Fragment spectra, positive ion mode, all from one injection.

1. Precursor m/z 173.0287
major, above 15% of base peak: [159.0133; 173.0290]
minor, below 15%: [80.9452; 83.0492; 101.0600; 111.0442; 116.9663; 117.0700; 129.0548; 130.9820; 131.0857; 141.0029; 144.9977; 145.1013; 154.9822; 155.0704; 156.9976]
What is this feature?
Losses from the precursor: C2H4 to 144.9977. No formula scored well. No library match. tR 18.5 min.

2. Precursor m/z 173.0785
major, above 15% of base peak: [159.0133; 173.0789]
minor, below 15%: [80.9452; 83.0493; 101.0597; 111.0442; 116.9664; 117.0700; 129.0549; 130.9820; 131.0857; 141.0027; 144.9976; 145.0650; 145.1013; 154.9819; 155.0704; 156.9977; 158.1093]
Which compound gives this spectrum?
Tentative composition C6H14NaO4+. Another ion of the same compound would help confirm this. tR 18.5 min.

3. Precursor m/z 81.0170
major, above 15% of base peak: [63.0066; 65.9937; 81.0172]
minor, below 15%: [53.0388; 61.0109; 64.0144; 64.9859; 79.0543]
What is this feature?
Losses from the precursor: H2O to 63.0066. No formula scored well. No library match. tR 18.5 min.

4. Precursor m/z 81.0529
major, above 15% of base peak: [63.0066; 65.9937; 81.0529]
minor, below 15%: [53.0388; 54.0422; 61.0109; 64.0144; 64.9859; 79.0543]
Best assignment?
Tentative composition C5H6N+. The selected precursor is its M+1 isotope peak. tR 18.5 min.

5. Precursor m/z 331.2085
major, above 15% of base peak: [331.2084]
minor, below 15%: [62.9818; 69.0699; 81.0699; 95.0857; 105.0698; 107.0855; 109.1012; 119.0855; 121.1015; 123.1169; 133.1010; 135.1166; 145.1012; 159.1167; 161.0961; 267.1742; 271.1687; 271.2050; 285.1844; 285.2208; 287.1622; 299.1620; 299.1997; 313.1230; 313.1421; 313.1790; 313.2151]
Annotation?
Low-mass fragments fit 159.1167 C12H15+, 145.1012 C11H13+, 135.1166 C10H15+, 133.1010 C10H13+, 123.1169 C9H15+, 121.1015 C9H13+, 119.0855 C9H11+, 109.1012 C8H13+, 107.0855 C8H11+, 105.0698 C8H9+, 95.0857 C7H11+, 81.0699 C6H9+, 69.0699 C5H9+. No formula scored well. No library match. tR 18.5 min.

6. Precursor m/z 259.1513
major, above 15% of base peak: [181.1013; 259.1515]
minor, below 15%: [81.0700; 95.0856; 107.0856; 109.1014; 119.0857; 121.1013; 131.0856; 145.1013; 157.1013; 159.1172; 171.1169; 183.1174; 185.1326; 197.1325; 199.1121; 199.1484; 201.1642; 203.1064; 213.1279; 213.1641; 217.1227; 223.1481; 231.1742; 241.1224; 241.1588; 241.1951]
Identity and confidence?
Low-mass fragments fit 171.1169 C13H15+, 159.1172 C12H15+, 157.1013 C12H13+, 145.1013 C11H13+, 131.0856 C10H11+, 121.1013 C9H13+, 119.0857 C9H11+, 109.1014 C8H13+, 107.0856 C8H11+, 95.0856 C7H11+, 81.0700 C6H9+. No formula scored well. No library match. tR 18.6 min.

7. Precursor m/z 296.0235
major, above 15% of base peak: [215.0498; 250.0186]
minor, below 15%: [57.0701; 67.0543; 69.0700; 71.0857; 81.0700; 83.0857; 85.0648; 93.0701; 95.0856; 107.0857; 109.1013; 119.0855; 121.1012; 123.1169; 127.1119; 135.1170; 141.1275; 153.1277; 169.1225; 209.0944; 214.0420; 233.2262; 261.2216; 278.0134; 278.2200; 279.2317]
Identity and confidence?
[M+H]+ of C14H11Cl2NO2, probably Diclofenac, O=C(O)Cc1ccccc1Nc1c(Cl)cccc1Cl. Likely class: Benzene and substituted derivatives. (p = 0.77). tR 18.6 min.
Peak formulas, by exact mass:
  57.0701 C4H9+
  81.0700 C6H9+
  214.0420 C13H9ClN+
  215.0498 C13H10ClN+•
  250.0186 C13H10Cl2N+
Possible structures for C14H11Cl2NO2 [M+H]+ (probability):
  Diclofenac, O=C(O)Cc1ccccc1Nc1c(Cl)cccc1Cl 0.77
  2-[3-amino-2-(2,6-dichlorophenyl)phenyl]acetic acid, Nc1cccc(CC(=O)O)c1-c1c(Cl)cccc1Cl 0.05
  none of these 0.18

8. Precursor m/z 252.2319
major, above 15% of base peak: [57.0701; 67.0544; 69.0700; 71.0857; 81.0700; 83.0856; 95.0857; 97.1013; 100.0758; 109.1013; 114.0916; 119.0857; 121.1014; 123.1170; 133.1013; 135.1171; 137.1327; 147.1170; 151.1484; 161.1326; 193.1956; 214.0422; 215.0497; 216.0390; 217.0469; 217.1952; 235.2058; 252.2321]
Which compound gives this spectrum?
Tentatively the lipid FA 16:2 amide (C16H29NO, [M+H]+). (p = 0.52). tR 18.6 min.
Peak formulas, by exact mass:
  57.0701 C4H9+
  67.0544 C5H7+
  69.0700 C5H9+
  71.0857 C5H11+
  81.0700 C6H9+
  83.0856 C6H11+
  95.0857 C7H11+
  97.1013 C7H13+
  100.0758 C5H10NO+
  109.1013 C8H13+
  114.0916 C6H12NO+
  119.0857 C9H11+
  121.1014 C9H13+
  123.1170 C9H15+
  133.1013 C10H13+
  135.1171 C10H15+
  137.1327 C10H17+
  151.1484 C11H19+
  193.1956 C14H25+
  217.1952 C16H25+
  235.2058 C16H27O+
  252.2321 C16H30NO+ precursor

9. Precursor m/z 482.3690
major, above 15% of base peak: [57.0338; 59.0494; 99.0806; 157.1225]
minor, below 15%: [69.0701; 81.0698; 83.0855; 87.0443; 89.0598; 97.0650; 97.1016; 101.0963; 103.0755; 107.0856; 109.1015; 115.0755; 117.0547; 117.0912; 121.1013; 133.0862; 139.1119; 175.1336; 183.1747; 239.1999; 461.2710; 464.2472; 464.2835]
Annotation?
Likely formula C24H48O8 ([M+NH4]+, ion C24H52NO8+). (p = 0.87). tR 18.6 min.
Peak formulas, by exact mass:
  57.0338 C3H5O+
  59.0494 C3H7O+
  81.0698 C6H9+
  99.0806 C6H11O+
  115.0755 C6H11O2+
  117.0912 C6H13O2+
  157.1225 C9H17O2+
Possible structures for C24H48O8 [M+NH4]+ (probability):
  C=CCOCC(C)OCC(C)OCC(C)OCC(C)OCC(C)OCC(C)OCC(C)O (in silico) 0.22
  none of these 0.78

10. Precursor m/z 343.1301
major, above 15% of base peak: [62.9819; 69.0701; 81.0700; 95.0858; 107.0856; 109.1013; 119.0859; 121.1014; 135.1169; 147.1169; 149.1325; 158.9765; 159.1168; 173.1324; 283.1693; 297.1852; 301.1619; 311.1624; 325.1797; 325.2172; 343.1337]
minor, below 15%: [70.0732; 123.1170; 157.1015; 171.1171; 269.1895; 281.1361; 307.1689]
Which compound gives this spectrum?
Likely formula C18H24O4 ([M+K]+, ion C18H24KO4+). Another ion of the same compound would help confirm this. (p = 0.75). tR 18.6 min.
Peak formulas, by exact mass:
  69.0701 C5H9+
  81.0700 C6H9+
  95.0858 C7H11+
  107.0856 C8H11+
  109.1013 C8H13+
  119.0859 C9H11+
  121.1014 C9H13+
  123.1170 C9H15+
  135.1169 C10H15+
  147.1169 C11H15+
  149.1325 C11H17+
  157.1015 C12H13+
  159.1168 C12H15+
  171.1171 C13H15+
  173.1324 C13H17+
  343.1337 C18H24KO4+ precursor

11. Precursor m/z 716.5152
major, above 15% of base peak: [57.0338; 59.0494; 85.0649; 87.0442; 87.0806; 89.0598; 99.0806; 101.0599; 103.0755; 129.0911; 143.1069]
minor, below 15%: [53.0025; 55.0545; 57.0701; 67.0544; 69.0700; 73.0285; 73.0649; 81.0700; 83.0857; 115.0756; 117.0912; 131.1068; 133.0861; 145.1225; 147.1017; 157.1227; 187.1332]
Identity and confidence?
Low-mass fragments fit 157.1227 C9H17O2+, 143.1069 C8H15O2+, 133.0861 C6H13O3+, 117.0912 C6H13O2+, 115.0756 C6H11O2+, 103.0755 C5H11O2+, 101.0599 C5H9O2+, 99.0806 C6H11O+, 89.0598 C4H9O2+, 87.0806 C5H11O+, 87.0442 C4H7O2+, 85.0649 C5H9O+, 81.0700 C6H9+, 73.0285 C3H5O2+, 69.0700 C5H9+, 59.0494 C3H7O+, 57.0338 C3H5O+, 55.0545 C4H7+. Ranked ion formulas (unconfirmed): C35H74NO13+ (100% of fragment height). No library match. tR 18.6 min.

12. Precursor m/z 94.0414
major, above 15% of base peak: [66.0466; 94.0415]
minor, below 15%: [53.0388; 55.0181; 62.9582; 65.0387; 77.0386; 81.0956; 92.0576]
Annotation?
Losses from the precursor: CO to 66.0466. Low-mass fragments fit 65.0387 C5H5+, 53.0388 C4H5+. No formula scored well. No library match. tR 18.6 min.

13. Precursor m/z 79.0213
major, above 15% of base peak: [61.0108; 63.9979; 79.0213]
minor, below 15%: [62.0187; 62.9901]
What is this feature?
C2H6OS, seen as [M+H]+; assigned to Dimethyl sulfoxide, C[S+](C)[O-]. (p = 0.90). tR 18.7 min.
Peak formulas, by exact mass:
  61.0108 C2H5S+
  79.0213 C2H7OS+ precursor
Possible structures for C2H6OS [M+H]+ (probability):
  Dimethyl sulfoxide, C[S+](C)[O-] 0.90
  none of these 0.10

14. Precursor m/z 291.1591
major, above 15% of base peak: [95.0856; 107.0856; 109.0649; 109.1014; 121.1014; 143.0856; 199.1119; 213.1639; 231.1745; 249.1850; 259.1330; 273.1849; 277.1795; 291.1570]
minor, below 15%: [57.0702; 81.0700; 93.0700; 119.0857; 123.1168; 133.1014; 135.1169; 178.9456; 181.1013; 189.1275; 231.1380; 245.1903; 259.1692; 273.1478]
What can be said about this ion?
Losses from the precursor: H2O to 273.1478, CH4O to 259.1330, C2H4O2 to 231.1380. Low-mass fragments fit 143.0856 C11H11+, 135.1169 C10H15+, 133.1014 C10H13+, 123.1168 C9H15+, 121.1014 C9H13+, 119.0857 C9H11+, 109.1014 C8H13+, 109.0649 C7H9O+, 107.0856 C8H11+, 95.0856 C7H11+, 93.0700 C7H9+, 81.0700 C6H9+, 57.0702 C4H9+. No formula scored well. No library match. tR 18.7 min.

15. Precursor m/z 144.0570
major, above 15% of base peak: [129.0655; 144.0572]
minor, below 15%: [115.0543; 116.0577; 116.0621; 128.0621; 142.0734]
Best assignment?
Losses from the precursor: CO to 116.0621. No formula scored well. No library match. tR 18.7 min.

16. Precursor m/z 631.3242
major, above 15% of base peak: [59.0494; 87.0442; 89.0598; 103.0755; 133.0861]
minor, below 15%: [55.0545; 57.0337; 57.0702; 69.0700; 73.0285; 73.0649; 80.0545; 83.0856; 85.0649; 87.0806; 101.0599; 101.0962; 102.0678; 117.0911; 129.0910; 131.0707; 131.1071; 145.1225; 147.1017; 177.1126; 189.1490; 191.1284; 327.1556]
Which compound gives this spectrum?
Low-mass fragments fit 133.0861 C6H13O3+, 103.0755 C5H11O2+, 101.0599 C5H9O2+, 89.0598 C4H9O2+, 87.0442 C4H7O2+, 85.0649 C5H9O+, 73.0649 C4H9O+, 73.0285 C3H5O2+, 59.0494 C3H7O+, 57.0702 C4H9+, 55.0545 C4H7+. Ranked ion formulas (unconfirmed): C31H52O11P+ (100% of fragment height); C36H48NaO8+ (100% of fragment height). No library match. tR 18.7 min.

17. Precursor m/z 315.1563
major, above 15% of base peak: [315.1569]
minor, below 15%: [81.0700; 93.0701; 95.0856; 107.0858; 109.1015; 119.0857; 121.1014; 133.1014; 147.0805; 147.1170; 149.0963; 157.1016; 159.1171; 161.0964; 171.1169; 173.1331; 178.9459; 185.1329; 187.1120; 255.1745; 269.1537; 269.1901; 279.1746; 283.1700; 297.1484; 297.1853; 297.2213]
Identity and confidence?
Tentative composition C17H24NaO4+. This scan alone may not settle the call. (p = 0.77). tR 18.8 min.
Peak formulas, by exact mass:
  81.0700 C6H9+
  93.0701 C7H9+
  95.0856 C7H11+
  107.0858 C8H11+
  109.1015 C8H13+
  119.0857 C9H11+
  121.1014 C9H13+
  133.1014 C10H13+
  147.0805 C10H11O+
  147.1170 C11H15+
  149.0963 C10H13O+
  157.1016 C12H13+
  159.1171 C12H15+
  161.0964 C11H13O+
  171.1169 C13H15+
  173.1331 C13H17+
  185.1329 C14H17+
  187.1120 C13H15O+
  315.1569 C17H24NaO4+ precursor

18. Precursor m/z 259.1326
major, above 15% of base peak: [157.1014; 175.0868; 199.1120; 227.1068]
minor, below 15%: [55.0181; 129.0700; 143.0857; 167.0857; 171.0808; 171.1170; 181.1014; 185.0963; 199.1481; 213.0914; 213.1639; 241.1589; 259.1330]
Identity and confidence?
Tentative composition C16H19O3+. tR 18.9 min.

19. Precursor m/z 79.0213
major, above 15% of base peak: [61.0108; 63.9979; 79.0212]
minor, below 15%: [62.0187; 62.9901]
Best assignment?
C2H6OS, seen as [M+H]+; assigned to Dimethyl sulfoxide, C[S+](C)[O-]. (p = 0.90). tR 18.9 min.
Peak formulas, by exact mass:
  61.0108 C2H5S+
  79.0212 C2H7OS+ precursor
Possible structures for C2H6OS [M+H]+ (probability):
  Dimethyl sulfoxide, C[S+](C)[O-] 0.90
  none of these 0.10

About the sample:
Acquired on: Q Exactive HF
Method: LC-HRMS Q Exactive HF, positive mode
Material: river surface water
Setting: river, Luxembourg monitoring
Extract: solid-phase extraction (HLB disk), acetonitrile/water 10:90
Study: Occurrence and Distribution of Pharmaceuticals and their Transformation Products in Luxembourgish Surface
